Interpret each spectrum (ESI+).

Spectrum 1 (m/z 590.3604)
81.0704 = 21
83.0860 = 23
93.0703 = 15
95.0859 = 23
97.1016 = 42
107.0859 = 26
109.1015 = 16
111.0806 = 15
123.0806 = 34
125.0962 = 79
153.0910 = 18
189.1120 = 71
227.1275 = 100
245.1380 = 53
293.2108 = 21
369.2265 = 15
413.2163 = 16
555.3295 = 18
Low-mass fragments fit 111.0806 C7H11O+, 109.1015 C8H13+, 107.0859 C8H11+, 97.1016 C7H13+, 95.0859 C7H11+, 93.0703 C7H9+, 83.0860 C6H11+, 81.0704 C6H9+. Retention time: 4.7 min.

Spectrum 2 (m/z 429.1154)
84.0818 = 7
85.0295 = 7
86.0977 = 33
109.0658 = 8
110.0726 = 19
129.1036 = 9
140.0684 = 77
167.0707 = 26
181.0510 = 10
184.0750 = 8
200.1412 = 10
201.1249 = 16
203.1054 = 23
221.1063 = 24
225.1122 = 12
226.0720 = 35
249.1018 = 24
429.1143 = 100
Low-mass fragments fit 109.0658 C7H9O+, 84.0818 C5H10N+. Retention time: 0.9 min.

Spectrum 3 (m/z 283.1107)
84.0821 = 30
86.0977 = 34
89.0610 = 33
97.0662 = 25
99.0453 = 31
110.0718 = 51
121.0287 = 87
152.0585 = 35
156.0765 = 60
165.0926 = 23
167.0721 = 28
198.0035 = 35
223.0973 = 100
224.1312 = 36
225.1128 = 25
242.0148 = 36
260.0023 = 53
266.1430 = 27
Low-mass fragments fit 156.0765 C6H10N3O2+. Retention time: 0.9 min.

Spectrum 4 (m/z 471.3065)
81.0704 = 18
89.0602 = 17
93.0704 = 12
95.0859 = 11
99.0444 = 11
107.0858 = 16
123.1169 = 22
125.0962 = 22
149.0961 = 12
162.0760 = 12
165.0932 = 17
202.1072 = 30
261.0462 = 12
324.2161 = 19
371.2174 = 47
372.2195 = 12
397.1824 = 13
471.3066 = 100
Best ion formula, uncertain: C24H43N2O7+. This scan alone may not settle the call. Retention time: 3.8 min.
Peak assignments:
  81.0704: C6H9+
  93.0704: C7H9+
  95.0859: C7H11+
  99.0444: C5H7O2+
  107.0858: C8H11+
  123.1169: C9H15+
  125.0962: C8H13O+
  149.0961: C10H13O+
  162.0760: C6H12NO4+
  202.1072: C9H16NO4+
  324.2161: C18H30NO4+ loss of C6H13NO3
  371.2174: C18H31N2O6+ loss of C6H12O
  471.3066: C24H43N2O7+ (precursor)

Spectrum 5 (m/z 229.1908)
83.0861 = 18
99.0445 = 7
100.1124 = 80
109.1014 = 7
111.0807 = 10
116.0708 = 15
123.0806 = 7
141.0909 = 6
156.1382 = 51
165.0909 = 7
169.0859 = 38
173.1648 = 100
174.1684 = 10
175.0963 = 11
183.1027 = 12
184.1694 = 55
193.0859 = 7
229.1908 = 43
Tentatively N-[6-(propanoylamino)hexyl]propanamide, CCC(=O)NCCCCCCNC(=O)CC (C12H24N2O2, [M+H]+). Retention time: 2.3 min.
Peak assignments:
  83.0861: C6H11+ loss of C6H14N2O2
  99.0445: C5H7O2+ loss of C7H18N2
  100.1124: C6H14N+ loss of C6H11NO2
  109.1014: C8H13+ loss of C4H12N2O2
  111.0807: C7H11O+ loss of C5H14N2O
  116.0708: C5H10NO2+ loss of C7H15N
  141.0909: C8H13O2+ loss of C4H12N2
  156.1382: C9H18NO+ loss of C3H7NO
  173.1648: C9H21N2O+ loss of C3H4O
  184.1694: C11H22NO+ loss of CH3NO
  229.1908: C12H25N2O2+ (precursor)
Chance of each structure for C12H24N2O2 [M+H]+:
  50% N-[6-(propanoylamino)hexyl]propanamide, CCC(=O)NCCCCCCNC(=O)CC
  50% something else

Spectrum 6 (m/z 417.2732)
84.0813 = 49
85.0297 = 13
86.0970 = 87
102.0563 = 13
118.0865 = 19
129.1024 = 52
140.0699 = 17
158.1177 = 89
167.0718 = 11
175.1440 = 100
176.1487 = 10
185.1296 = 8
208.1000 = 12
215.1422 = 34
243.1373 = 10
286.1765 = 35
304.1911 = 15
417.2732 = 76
Low-mass fragments fit 129.1024 C6H13N2O+, 118.0865 C5H12NO2+, 86.0970 C5H12N+, 84.0813 C5H10N+. Possible markers: 86.0970 (leucine or isoleucine immonium), 84.0813 (lysine or pipecolate immonium). Retention time: 0.9 min.

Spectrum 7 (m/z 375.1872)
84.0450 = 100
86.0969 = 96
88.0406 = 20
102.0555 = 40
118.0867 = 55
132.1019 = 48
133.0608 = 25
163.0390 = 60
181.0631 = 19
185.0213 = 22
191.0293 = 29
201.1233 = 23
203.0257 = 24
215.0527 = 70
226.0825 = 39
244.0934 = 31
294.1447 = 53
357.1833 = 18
Best ion formula, uncertain: C15H27N4O7+. Retention time: 0.9 min.
Peak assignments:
  84.0450: C4H6NO+
  86.0969: C5H12N+
  102.0555: C4H8NO2+
  118.0867: C5H12NO2+
  132.1019: C6H14NO2+
  133.0608: C4H9N2O3+
  163.0390: C9H7O3+
  181.0631: C11H7N3+•
  191.0293: C5H7N2O6+ loss of C10H20N2O
  201.1233: C9H17N2O3+ loss of C6H10N2O4
  215.0527: C7H9N3O5+•
  226.0825: C9H12N3O4+ loss of C6H15NO3
  244.0934: C9H14N3O5+ loss of C6H13NO2
  294.1447: C14H20N3O4+ loss of CH7NO3
Chance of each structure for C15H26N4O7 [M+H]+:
  10% Gln-Asp-Ile, CCC(C)C(NC(=O)C(CC(=O)O)NC(=O)C(N)CCC(N)=O)C(=O)O
  8% Glu-Asn-Leu, CC(C)CC(NC(=O)C(CC(N)=O)NC(=O)C(N)CCC(=O)O)C(=O)O
  7% Asp-Gln-Ile, CCC(C)C(NC(=O)C(CCC(N)=O)NC(=O)C(N)CC(=O)O)C(=O)O
  6% Gln-Asp-Leu, CC(C)CC(NC(=O)C(CC(=O)O)NC(=O)C(N)CCC(N)=O)C(=O)O
  6% Glu-Asn-Ile, CCC(C)C(NC(=O)C(CC(N)=O)NC(=O)C(N)CCC(=O)O)C(=O)O
  63% something else

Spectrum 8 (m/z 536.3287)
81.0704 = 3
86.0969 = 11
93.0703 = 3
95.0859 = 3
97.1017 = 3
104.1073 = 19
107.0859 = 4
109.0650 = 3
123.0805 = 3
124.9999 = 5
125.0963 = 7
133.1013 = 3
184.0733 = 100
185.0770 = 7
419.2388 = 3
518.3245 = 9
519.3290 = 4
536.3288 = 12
Low-mass fragments fit 125.0963 C8H13O+, 104.1073 C5H14NO+, 86.0969 C5H12N+. Possible markers: 104.1073 (choline). Retention time: 4.3 min.

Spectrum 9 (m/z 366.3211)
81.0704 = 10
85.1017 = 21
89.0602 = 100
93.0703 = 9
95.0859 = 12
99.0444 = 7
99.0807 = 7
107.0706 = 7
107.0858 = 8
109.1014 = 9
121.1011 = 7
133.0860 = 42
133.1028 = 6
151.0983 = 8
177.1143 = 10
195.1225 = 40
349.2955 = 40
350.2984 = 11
[M+NH4]+ of C19H40O5; a weak lead is 2-[2-[2-(2-undecoxyethoxy)ethoxy]ethoxy]ethanol, CCCCCCCCCCCOCCOCCOCCOCCO or something close to it. Retention time: 5.1 min.
Peak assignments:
  81.0704: C6H9+
  85.1017: C6H13+
  93.0703: C7H9+
  95.0859: C7H11+
  99.0444: C5H7O2+
  99.0807: C6H11O+
  107.0706: C4H11O3+
  107.0858: C8H11+
  109.1014: C8H13+
  121.1011: C9H13+
  195.1225: C8H19O5+ loss of C11H25N
  349.2955: C19H41O5+ loss of NH3
Chance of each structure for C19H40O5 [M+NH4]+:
  26% 2-[2-[2-(2-undecoxyethoxy)ethoxy]ethoxy]ethanol, CCCCCCCCCCCOCCOCCOCCOCCO
  74% something else

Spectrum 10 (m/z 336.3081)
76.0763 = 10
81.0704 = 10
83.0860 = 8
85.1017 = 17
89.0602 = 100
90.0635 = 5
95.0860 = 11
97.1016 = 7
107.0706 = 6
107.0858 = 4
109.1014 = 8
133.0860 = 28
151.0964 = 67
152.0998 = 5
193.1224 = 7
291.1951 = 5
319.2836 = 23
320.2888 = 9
Best ion formula, uncertain: C18H42NO4+. Retention time: 5.6 min.
Peak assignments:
  81.0704: C6H9+
  83.0860: C6H11+
  85.1017: C6H13+
  95.0860: C7H11+
  97.1016: C7H13+
  107.0706: C4H11O3+
  109.1014: C8H13+
  151.0964: C6H15O4+ loss of C12H27N
  319.2836: C18H39O4+ loss of NH3

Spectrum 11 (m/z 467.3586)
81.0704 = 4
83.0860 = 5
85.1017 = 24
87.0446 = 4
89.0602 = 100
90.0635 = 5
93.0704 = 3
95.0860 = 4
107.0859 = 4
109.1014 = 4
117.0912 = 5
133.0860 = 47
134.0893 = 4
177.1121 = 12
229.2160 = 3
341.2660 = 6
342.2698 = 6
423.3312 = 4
Best ion formula, uncertain: C24H51O8+. Another ion of the same compound would help confirm this. Retention time: 5.2 min.
Peak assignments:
  81.0704: C6H9+
  83.0860: C6H11+
  85.1017: C6H13+
  89.0602: C4H9O2+
  95.0860: C7H11+
  107.0859: C8H11+
  109.1014: C8H13+
  117.0912: C6H13O2+
  133.0860: C6H13O3+
  177.1121: C8H17O4+

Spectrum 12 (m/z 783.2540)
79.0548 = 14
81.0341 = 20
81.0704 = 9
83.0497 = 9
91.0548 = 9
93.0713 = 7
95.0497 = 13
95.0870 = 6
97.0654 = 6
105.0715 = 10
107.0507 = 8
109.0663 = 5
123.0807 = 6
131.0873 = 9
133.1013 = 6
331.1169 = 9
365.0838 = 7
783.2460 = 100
Low-mass fragments fit 133.1013 C10H13+, 97.0654 C6H9O+, 95.0497 C6H7O+, 91.0548 C7H7+, 83.0497 C5H7O+, 81.0704 C6H9+, 81.0341 C5H5O+, 79.0548 C6H7+. Possible markers: 91.0548 (benzyl or tropylium). Retention time: 3.2 min.

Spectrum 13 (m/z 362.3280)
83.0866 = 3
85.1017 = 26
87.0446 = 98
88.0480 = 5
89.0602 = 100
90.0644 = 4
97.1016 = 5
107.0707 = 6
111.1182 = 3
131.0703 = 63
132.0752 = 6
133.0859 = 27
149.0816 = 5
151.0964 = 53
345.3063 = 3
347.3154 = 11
Likely formula C20H40O4 ([M+NH4]+, ion C20H44NO4+). Retention time: 6.2 min.
Peak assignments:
  85.1017: C6H13+
  87.0446: C4H7O2+
  97.1016: C7H13+
  107.0707: C4H11O3+
  131.0703: C6H11O3+
  149.0816: C6H13O4+
  151.0964: C6H15O4+
Chance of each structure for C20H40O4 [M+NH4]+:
  12% CCCCCCCCCCCCCCOCCOCCOC(C)=O (in silico)
  88% something else

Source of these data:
Listed for the study as a whole: Homo sapiens, environmental samples
Mass spectrometer: Orbitrap (Q-Exactive)
Study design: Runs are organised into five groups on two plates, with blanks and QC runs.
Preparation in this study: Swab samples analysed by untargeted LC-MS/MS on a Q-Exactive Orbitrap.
Material: swab
Repository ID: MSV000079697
